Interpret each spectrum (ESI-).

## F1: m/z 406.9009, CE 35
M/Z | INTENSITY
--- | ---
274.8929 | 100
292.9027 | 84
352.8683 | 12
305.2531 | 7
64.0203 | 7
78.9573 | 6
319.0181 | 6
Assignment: Likely inorganic or metal-containing ion. Confidence 0.80. tR 17.6 min.

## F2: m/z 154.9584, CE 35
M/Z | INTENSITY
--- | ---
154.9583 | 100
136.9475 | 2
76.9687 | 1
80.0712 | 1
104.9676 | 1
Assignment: Likely inorganic or metal-containing ion. Confidence 0.80. tR 17.7 min.

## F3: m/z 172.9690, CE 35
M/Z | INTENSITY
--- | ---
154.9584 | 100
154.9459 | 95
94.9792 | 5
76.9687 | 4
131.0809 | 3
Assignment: Likely inorganic or metal-containing ion. Confidence 0.80. The spectrum may be mixed. tR 17.7 min.

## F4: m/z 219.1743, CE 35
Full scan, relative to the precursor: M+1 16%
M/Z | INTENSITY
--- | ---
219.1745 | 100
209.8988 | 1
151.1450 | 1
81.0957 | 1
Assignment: Ion formula probably C15H23O-. tR 17.7 min.

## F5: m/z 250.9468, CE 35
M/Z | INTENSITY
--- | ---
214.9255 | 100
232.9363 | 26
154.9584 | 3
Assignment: Likely inorganic or metal-containing ion. Confidence 0.80. tR 17.7 min.

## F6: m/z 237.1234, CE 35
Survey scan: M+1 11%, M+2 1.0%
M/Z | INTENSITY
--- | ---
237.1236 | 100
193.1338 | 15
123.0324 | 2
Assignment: The ion is C12H17N2O3-. This scan alone may not settle the call. tR 17.8 min.

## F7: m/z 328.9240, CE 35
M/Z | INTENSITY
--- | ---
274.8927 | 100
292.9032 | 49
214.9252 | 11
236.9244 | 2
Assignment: Likely inorganic or metal-containing ion. Confidence 0.80. tR 17.8 min.

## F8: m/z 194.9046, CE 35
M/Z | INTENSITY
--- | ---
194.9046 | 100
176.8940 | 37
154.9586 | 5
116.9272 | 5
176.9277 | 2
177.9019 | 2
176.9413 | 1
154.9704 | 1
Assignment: Likely inorganic or metal-containing ion. Confidence 0.80. tR 17.9 min.

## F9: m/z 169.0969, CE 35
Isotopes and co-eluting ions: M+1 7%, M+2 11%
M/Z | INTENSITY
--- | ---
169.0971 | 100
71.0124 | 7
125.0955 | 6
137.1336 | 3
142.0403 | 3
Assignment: The ion is C8H13N2O2-. This scan alone may not settle the call. tR 18.0 min.

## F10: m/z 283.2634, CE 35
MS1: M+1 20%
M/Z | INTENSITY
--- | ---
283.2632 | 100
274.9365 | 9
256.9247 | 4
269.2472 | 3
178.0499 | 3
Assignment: Ion C18H35O2-, likely [M-H]- of C18H36O2; structure open. tR 18.1 min.

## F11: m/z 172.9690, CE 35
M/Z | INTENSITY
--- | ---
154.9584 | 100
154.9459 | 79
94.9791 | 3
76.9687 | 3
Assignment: Likely inorganic or metal-containing ion. Confidence 0.80. The spectrum may be mixed. tR 18.1 min.

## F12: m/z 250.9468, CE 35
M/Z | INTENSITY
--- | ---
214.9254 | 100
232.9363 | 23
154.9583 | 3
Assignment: Likely inorganic or metal-containing ion. Confidence 0.80. tR 18.2 min.

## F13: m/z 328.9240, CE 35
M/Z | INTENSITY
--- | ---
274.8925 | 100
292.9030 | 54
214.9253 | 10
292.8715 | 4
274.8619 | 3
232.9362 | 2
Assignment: Likely inorganic or metal-containing ion. Confidence 0.80. tR 18.2 min.

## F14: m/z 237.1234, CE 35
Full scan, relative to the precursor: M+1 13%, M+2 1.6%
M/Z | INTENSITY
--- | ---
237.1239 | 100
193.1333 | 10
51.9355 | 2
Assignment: The ion is C12H17N2O3-. This scan alone may not settle the call. tR 18.3 min.

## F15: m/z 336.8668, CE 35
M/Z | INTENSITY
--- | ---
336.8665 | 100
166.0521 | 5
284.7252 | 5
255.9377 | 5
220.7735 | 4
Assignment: Likely inorganic or metal-containing ion. Confidence 0.65. tR 18.3 min.

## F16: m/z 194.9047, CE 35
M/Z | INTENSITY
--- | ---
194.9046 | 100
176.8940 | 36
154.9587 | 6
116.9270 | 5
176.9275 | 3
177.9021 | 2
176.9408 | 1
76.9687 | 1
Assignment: Likely inorganic or metal-containing ion. Confidence 0.80. tR 18.4 min.

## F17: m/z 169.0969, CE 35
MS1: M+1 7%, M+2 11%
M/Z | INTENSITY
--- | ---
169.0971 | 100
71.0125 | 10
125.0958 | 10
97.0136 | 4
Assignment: The ion is C8H13N2O2-. This scan alone may not settle the call. tR 18.4 min.

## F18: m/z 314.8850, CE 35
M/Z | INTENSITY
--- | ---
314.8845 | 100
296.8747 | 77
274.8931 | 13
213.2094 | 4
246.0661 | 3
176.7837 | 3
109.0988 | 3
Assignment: Likely inorganic or metal-containing ion. Confidence 0.65. tR 18.4 min.

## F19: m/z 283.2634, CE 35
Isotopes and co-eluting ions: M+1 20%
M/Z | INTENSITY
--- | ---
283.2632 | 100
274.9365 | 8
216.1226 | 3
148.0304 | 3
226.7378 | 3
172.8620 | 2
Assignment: The ion is C18H35O2-. tR 18.5 min.

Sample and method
Organism: Mus musculus
Mass spectrometer: Thermo Q Exactive Orbitrap
Preparation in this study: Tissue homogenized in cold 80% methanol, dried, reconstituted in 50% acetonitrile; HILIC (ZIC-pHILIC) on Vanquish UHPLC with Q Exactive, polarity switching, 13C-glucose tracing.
Genotype: wild type
Material: placenta
Method: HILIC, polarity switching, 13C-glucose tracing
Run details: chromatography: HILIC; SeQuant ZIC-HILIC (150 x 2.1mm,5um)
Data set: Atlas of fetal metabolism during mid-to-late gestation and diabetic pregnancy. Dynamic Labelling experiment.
